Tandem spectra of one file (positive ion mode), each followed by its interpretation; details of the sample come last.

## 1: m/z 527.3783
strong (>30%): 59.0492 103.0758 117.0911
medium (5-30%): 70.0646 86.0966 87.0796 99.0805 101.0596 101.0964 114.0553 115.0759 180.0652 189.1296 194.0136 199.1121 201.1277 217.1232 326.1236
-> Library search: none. Formula: undetermined. Low-mass fragments fit 117.0911 C6H13O2+, 115.0759 C6H11O2+, 114.0553 C5H8NO2+, 103.0758 C5H11O2+, 101.0964 C6H13O+, 99.0805 C6H11O+, 86.0966 C5H12N+, 59.0492 C3H7O+. Possible markers: 86.0966 (leucine or isoleucine immonium). RT = 15.4 min

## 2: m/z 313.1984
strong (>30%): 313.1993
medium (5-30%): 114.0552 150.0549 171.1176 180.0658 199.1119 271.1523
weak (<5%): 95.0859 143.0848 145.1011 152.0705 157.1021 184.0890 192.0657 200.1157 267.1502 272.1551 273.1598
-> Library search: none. Formula: undetermined. Mass differences fit C3H6 to 271.1523. Low-mass fragments fit 171.1176 C13H15+, 157.1021 C12H13+, 145.1011 C11H13+, 95.0859 C7H11+. RT = 15.5 min

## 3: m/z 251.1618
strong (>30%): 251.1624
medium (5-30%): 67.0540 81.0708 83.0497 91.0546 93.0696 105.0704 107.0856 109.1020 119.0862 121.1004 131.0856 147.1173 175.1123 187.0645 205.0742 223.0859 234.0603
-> C13H24NaO3+; most likely C13H24O3 as [M+Na]+. No structure assigned. Another ion of the same compound would help confirm this. RT = 15.5 min.
Peak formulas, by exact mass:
- 67.0540 C5H7+
- 81.0708 C6H9+
- 83.0497 C5H7O+
- 91.0546 C7H7+
- 93.0696 C7H9+
- 105.0704 C8H9+
- 107.0856 C8H11+
- 109.1020 C8H13+
- 119.0862 C9H11+
- 121.1004 C9H13+
- 131.0856 C10H11+
- 147.1173 C11H15+
- 251.1624 precursor

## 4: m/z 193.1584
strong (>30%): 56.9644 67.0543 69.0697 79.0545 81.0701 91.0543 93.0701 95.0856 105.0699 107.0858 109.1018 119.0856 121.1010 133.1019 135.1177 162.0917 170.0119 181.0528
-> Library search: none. Formula: undetermined. Low-mass fragments fit 135.1177 C10H15+, 133.1019 C10H13+, 121.1010 C9H13+, 119.0856 C9H11+, 109.1018 C8H13+, 107.0858 C8H11+, 105.0699 C8H9+, 95.0856 C7H11+, 93.0701 C7H9+, 91.0543 C7H7+, 81.0701 C6H9+, 79.0545 C6H7+, 69.0697 C5H9+, 67.0543 C5H7+. Possible markers: 91.0543 (benzyl or tropylium). RT = 15.5 min

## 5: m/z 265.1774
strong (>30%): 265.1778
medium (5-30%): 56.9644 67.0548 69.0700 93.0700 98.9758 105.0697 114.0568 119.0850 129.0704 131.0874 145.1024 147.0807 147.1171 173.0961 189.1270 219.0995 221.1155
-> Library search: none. Formula: undetermined. Low-mass fragments fit 69.0700 C5H9+, 67.0548 C5H7+. RT = 15.6 min

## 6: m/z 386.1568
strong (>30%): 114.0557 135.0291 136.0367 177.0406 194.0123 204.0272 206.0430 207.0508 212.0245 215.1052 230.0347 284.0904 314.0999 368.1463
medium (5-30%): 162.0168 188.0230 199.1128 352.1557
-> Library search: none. Formula candidates: C19H25NNaO6+, score 0.45. Low-mass fragments fit 114.0557 C5H8NO2+. RT = 15.6 min

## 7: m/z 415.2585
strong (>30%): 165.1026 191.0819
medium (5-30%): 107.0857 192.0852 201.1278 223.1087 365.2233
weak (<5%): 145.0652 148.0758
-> Ion formula probably C24H35N2O4+. RT = 15.7 min.
Peak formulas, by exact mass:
- 107.0857 C8H11+
- 145.0652 C10H9O+
- 148.0758 C9H10NO+
- 165.1026 C9H13N2O+
- 191.0819 C10H11N2O2+
- 201.1278 C14H17O+
- 223.1087 C11H15N2O3+
- 365.2233 C23H29N2O2+ loss of CH6O2

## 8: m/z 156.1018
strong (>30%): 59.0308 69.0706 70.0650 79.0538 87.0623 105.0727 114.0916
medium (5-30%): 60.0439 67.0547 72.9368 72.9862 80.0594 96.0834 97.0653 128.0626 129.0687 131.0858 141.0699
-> Composition C8H14NO2+; not identified further. Much of the strong signal is not assigned to this ion. RT = 15.8 min

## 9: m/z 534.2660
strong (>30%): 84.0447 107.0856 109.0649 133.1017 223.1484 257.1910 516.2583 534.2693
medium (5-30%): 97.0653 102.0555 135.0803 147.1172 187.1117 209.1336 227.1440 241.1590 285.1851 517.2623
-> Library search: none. Formula candidates: C21H45NO12P+, score 0.66; C32H40NO4S+, score 0.21; C23H40N3O11+, score 0.13. Top candidate: [M+H]+ of C21H44NO12P. Assuming C21H45NO12P+: peaks explained: 516.2583 C21H43NO11P+, 285.1851 C19H25O2+, 257.1910 C18H25O+, 241.1590 C17H21O+, 227.1440 C16H19O+, 223.1484 C17H19+, 209.1336 C16H17+, 187.1117 C13H15O+, 147.1172 C11H15+, 135.0803 C9H11O+, 133.1017 C10H13+, 109.0649 C7H9O+, 107.0856 C8H11+, 102.0555 C4H8NO2+, 97.0653 C6H9O+, 84.0447 C4H6NO+. Mass differences fit H2O to 516.2583. RT = 15.9 min

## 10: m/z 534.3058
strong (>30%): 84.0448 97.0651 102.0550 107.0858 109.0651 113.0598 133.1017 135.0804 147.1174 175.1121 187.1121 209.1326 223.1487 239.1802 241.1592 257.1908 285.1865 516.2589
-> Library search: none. Formula: undetermined. Low-mass fragments fit 147.1174 C11H15+, 133.1017 C10H13+, 113.0598 C6H9O2+, 109.0651 C7H9O+, 107.0858 C8H11+, 102.0550 C4H8NO2+, 97.0651 C6H9O+, 84.0448 C4H6NO+. Possible markers: 84.0448 (glutamate or glutamine fragment). RT = 15.9 min

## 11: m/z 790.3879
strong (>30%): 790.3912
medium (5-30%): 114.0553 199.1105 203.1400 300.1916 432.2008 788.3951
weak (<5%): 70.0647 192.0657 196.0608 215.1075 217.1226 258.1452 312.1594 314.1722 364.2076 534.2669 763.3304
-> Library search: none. Formula: undetermined. Low-mass fragments fit 114.0553 C5H8NO2+, 70.0647 C4H8N+. Possible markers: 70.0647 (proline immonium). RT = 15.9 min

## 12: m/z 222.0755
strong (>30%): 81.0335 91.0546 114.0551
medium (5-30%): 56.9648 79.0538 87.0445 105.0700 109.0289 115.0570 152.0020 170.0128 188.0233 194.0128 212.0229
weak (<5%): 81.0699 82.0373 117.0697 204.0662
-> C11H12NO4+; most likely C11H11NO4 as [M+H]+. No structure assigned. RT = 16.0 min.
Peak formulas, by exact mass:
- 79.0538 C6H7+
- 81.0335 C5H5O+
- 81.0699 C6H9+
- 87.0445 C4H7O2+
- 91.0546 C7H7+
- 105.0700 C8H9+
- 109.0289 C6H5O2+
- 114.0551 C5H8NO2+
- 117.0697 C9H9+
- 204.0662 C11H10NO3+ loss of H2O

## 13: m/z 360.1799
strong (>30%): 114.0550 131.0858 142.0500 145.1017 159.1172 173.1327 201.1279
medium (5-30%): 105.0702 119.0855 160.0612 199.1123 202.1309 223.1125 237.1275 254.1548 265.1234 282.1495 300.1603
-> C20H26NO5+; most likely C20H25NO5 as [M+H]+. No structure assigned. RT = 16.2 min.
Peak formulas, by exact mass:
- 105.0702 C8H9+
- 114.0550 C5H8NO2+
- 119.0855 C9H11+
- 131.0858 C10H11+
- 142.0500 C6H8NO3+
- 145.1017 C11H13+
- 159.1172 C12H15+
- 160.0612 C6H10NO4+
- 173.1327 C13H17+
- 199.1123 C14H15O+
- 201.1279 C14H17O+
- 223.1125 C16H15O+
- 237.1275 C17H17O+
- 254.1548 C17H20NO+
- 265.1234 C18H17O2+ loss of C2H9NO3
- 282.1495 C18H20NO2+ loss of C2H6O3
- 300.1603 C18H22NO3+ loss of C2H4O2

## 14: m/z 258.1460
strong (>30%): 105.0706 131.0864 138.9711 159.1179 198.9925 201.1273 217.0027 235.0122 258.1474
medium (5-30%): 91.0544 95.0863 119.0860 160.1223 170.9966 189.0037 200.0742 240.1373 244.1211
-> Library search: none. Formula: undetermined. Mass differences fit H2O to 240.1373. Low-mass fragments fit 131.0864 C10H11+, 119.0860 C9H11+, 105.0706 C8H9+, 95.0863 C7H11+, 91.0544 C7H7+. Possible markers: 91.0544 (benzyl or tropylium). RT = 16.3 min

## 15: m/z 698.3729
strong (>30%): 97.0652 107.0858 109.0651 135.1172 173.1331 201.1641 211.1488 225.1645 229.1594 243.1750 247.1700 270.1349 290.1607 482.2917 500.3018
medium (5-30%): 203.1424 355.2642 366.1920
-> Ion formula probably C35H56NO13+. RT = 16.3 min.
Peak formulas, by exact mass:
- 97.0652 C6H9O+
- 107.0858 C8H11+
- 109.0651 C7H9O+
- 135.1172 C10H15+
- 173.1331 C13H17+
- 201.1641 C15H21+
- 211.1488 C16H19+
- 225.1645 C17H21+
- 229.1594 C16H21O+
- 243.1750 C17H23O+
- 247.1700 C16H23O2+
- 270.1349 C13H20NO5+
- 290.1607 C13H24NO6+
- 355.2642 C24H35O2+
- 366.1920 C19H28NO6+
- 500.3018 C29H42NO6+

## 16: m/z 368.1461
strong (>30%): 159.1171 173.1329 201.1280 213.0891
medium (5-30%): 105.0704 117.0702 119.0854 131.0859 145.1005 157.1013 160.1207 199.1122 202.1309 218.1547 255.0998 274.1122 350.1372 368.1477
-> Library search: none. Formula candidates: C19H23NNaO5+, score 0.19. Mass differences fit H2O to 350.1372. Low-mass fragments fit 173.1329 C13H17+, 159.1171 C12H15+, 157.1013 C12H13+, 131.0859 C10H11+, 119.0854 C9H11+, 117.0702 C9H9+, 105.0704 C8H9+. RT = 16.3 min

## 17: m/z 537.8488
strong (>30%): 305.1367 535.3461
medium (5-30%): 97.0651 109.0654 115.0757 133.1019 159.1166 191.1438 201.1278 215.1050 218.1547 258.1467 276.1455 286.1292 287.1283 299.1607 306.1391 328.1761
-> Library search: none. Formula: undetermined. Low-mass fragments fit 159.1166 C12H15+, 133.1019 C10H13+, 115.0757 C6H11O2+, 109.0654 C7H9O+, 97.0651 C6H9O+. RT = 16.4 min

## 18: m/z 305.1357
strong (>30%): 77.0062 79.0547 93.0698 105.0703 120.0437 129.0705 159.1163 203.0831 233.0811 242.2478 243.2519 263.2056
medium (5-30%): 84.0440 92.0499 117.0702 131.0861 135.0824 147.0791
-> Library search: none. Formula: undetermined. Low-mass fragments fit 131.0861 C10H11+, 129.0705 C10H9+, 117.0702 C9H9+, 105.0703 C8H9+, 93.0698 C7H9+, 92.0499 C6H6N+, 84.0440 C4H6NO+, 79.0547 C6H7+. Possible markers: 84.0440 (glutamate or glutamine fragment). RT = 16.4 min

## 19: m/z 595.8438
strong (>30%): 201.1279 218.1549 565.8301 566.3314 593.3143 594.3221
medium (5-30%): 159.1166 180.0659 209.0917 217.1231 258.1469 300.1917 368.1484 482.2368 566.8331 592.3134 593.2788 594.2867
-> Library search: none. Formula: undetermined. Low-mass fragments fit 159.1166 C12H15+. RT = 16.4 min

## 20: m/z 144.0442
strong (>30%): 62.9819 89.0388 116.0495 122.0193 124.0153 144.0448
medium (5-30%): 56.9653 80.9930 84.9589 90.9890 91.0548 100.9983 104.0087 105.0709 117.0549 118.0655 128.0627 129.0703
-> Composition C9H6NO+; not identified further. May be an in-source fragment. RT = 16.5 min

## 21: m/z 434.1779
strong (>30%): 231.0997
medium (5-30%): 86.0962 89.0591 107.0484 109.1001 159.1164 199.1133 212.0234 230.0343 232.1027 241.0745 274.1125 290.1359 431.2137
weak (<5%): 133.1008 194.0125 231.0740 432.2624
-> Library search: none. Formula: undetermined. Mass differences fit C8H13NO5 to 231.0997. Low-mass fragments fit 86.0962 C5H12N+. RT = 16.5 min

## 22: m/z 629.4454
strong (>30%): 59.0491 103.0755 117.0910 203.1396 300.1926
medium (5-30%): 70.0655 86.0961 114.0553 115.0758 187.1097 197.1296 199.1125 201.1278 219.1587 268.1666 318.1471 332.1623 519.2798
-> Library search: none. Formula: undetermined. Low-mass fragments fit 117.0910 C6H13O2+, 115.0758 C6H11O2+, 114.0553 C5H8NO2+, 103.0755 C5H11O2+, 86.0961 C5H12N+, 70.0655 C4H8N+, 59.0491 C3H7O+. Possible markers: 86.0961 (leucine or isoleucine immonium), 70.0655 (proline immonium). RT = 16.6 min

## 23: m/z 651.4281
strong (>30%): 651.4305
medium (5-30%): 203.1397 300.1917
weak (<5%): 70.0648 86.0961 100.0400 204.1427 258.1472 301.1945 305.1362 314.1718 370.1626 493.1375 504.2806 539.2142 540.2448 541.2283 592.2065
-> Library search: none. Formula: undetermined. Low-mass fragments fit 100.0400 C4H6NO2+, 86.0961 C5H12N+, 70.0648 C4H8N+. Possible markers: 86.0961 (leucine or isoleucine immonium), 70.0648 (proline immonium). RT = 16.6 min

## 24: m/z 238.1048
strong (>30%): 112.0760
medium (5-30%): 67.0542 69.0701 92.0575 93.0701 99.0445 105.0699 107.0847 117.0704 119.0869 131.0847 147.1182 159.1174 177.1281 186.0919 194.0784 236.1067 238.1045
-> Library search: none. Formula: undetermined. Low-mass fragments fit 112.0760 C6H10NO+, 99.0445 C5H7O2+, 93.0701 C7H9+, 69.0701 C5H9+, 67.0542 C5H7+. RT = 16.7 min

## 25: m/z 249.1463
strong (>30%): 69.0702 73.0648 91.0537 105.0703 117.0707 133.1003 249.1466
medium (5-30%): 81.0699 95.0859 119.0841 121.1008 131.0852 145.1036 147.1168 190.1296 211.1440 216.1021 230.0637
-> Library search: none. Formula: undetermined. Low-mass fragments fit 131.0852 C10H11+, 121.1008 C9H13+, 95.0859 C7H11+, 81.0699 C6H9+, 73.0648 C4H9O+, 69.0702 C5H9+. RT = 16.7 min

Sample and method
Organism: Streptomyces
Acquired on: maXis
Preparation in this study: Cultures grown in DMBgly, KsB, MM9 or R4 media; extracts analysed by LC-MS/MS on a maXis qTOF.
Medium: R4
Strain: DH12
Dataset: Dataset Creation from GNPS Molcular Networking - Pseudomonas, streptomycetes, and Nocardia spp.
Keywords: paired omics, Pseudomonas, Nocardia, Streptomycetes
